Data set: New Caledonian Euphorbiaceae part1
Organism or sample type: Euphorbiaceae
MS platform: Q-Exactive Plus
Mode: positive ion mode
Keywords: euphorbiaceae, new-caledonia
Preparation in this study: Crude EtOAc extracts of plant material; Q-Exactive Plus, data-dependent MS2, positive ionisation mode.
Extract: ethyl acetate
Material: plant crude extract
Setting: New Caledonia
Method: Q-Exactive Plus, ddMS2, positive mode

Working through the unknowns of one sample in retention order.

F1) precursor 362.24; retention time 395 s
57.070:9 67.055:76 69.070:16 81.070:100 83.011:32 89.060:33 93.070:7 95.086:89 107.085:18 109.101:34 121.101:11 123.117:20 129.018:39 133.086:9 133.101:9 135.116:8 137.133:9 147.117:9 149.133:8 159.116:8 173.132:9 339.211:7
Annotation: Small ions: 95.086 C7H11+, 81.070 C6H9+, 67.055 C5H7+.

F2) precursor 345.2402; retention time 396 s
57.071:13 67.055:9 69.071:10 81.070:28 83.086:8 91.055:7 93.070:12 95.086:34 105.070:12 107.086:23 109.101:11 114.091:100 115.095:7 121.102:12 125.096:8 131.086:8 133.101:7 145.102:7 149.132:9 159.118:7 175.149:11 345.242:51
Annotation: Small ions: 114.091 C6H12NO+, 95.086 C7H11+, 81.070 C6H9+.

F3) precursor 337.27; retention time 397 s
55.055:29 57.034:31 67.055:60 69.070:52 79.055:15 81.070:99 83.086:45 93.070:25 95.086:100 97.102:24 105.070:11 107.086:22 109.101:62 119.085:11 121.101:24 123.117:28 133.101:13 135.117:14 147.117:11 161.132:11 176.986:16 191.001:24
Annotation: Small ions: 109.101 C8H13+, 95.086 C7H11+, 81.070 C6H9+.

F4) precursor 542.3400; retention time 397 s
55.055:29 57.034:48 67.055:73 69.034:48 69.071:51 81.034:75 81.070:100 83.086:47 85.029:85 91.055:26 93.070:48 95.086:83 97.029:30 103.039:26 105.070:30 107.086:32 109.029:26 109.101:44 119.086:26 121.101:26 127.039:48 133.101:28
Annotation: Likely formula C29H48O9 ([M+H]+, ion C29H49O9+). The selected precursor is its M+1 isotope peak.

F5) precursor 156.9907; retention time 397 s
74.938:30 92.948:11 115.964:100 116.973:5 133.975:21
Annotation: Reads as inorganic or metal-containing ion.

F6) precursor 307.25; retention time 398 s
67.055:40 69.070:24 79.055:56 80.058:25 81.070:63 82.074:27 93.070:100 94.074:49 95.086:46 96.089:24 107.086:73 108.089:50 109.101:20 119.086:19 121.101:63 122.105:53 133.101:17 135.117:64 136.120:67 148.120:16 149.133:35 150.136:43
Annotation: Small ions: 107.086 C8H11+, 93.070 C7H9+, 81.070 C6H9+.

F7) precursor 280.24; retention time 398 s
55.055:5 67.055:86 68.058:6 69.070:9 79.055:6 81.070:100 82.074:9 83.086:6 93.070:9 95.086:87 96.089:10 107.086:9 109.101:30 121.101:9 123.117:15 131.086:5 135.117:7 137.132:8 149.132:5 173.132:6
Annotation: Small ions: 95.086 C7H11+, 81.070 C6H9+, 67.055 C5H7+.

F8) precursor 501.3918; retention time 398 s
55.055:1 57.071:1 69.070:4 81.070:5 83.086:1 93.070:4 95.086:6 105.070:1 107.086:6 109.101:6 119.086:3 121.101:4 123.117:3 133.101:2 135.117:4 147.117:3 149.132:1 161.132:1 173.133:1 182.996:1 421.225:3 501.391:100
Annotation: Small ions: 109.101 C8H13+, 107.086 C8H11+, 95.086 C7H11+.

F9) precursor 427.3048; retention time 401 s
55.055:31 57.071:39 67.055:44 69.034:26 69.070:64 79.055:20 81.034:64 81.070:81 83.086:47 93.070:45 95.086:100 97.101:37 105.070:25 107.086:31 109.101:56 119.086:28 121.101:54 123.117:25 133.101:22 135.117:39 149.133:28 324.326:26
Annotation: Small ions: 95.086 C7H11+, 81.070 C6H9+, 69.070 C5H9+.

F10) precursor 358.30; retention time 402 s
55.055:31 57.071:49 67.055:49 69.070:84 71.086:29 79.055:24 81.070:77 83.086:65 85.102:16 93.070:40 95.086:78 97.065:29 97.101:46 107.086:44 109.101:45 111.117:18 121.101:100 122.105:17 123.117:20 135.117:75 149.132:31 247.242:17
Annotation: Small ions: 95.086 C7H11+, 81.070 C6H9+, 69.070 C5H9+.

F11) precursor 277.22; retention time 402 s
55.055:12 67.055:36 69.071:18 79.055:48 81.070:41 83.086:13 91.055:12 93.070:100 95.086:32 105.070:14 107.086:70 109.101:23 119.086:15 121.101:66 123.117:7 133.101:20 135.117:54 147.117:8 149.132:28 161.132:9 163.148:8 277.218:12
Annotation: Small ions: 69.071 C5H9+, 67.055 C5H7+.

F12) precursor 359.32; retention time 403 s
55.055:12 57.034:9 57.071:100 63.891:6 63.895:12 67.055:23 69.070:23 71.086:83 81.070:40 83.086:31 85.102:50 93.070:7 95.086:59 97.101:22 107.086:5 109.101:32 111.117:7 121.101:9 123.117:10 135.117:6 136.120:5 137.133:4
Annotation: Small ions: 95.086 C7H11+, 71.086 C5H11+, 57.071 C4H9+.

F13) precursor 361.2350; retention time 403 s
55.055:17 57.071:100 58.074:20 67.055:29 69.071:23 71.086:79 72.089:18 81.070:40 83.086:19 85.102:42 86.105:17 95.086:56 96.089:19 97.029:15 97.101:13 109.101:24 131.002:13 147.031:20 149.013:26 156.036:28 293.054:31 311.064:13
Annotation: Small ions: 95.086 C7H11+, 71.086 C5H11+, 57.071 C4H9+.

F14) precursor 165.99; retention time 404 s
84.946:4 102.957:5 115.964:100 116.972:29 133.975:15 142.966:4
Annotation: Reads as inorganic or metal-containing ion.

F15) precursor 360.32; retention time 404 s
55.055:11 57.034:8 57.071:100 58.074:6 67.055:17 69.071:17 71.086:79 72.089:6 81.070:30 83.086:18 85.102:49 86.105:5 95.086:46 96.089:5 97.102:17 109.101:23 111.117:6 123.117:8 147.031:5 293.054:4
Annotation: Tentatively the lipid MG 18:0 (C21H42O4, [M+H]+). The selected precursor is its M+1 isotope peak.

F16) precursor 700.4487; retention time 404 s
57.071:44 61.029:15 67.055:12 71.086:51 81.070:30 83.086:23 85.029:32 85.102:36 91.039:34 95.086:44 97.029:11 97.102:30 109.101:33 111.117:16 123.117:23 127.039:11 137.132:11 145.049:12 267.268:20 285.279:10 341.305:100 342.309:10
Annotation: Small ions: 95.086 C7H11+, 71.086 C5H11+, 57.071 C4H9+.

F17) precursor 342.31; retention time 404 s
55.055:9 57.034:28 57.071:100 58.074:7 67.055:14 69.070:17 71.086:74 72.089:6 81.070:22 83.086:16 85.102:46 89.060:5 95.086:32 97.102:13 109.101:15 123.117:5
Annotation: Small ions: 85.102 C6H13+, 71.086 C5H11+, 57.071 C4H9+.

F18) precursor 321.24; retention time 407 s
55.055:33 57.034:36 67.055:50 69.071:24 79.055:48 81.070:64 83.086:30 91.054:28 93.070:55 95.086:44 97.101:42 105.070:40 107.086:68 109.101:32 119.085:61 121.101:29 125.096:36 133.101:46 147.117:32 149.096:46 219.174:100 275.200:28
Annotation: Small ions: 119.085 C9H11+, 107.086 C8H11+, 81.070 C6H9+.

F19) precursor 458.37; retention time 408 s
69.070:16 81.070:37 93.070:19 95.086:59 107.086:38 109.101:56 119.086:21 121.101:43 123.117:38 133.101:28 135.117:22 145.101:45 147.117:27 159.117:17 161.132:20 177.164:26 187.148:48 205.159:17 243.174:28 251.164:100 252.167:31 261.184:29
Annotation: Likely formula C30H48O3 ([M+H]+, ion C30H49O3+). The selected precursor is its M+1 isotope peak.

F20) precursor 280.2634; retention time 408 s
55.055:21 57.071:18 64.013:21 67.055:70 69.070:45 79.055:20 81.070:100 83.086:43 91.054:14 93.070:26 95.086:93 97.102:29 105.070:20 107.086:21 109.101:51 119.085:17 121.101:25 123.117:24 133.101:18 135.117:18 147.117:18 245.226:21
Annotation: Small ions: 95.086 C7H11+, 81.070 C6H9+, 67.055 C5H7+.

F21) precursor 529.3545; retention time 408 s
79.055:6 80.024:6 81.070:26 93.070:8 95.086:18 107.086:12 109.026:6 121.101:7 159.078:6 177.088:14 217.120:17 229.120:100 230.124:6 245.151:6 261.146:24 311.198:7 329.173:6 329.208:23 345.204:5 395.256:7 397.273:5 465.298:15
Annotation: Small ions: 107.086 C8H11+, 95.086 C7H11+, 81.070 C6H9+.

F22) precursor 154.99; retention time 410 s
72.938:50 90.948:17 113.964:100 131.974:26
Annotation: Reads as inorganic or metal-containing ion.
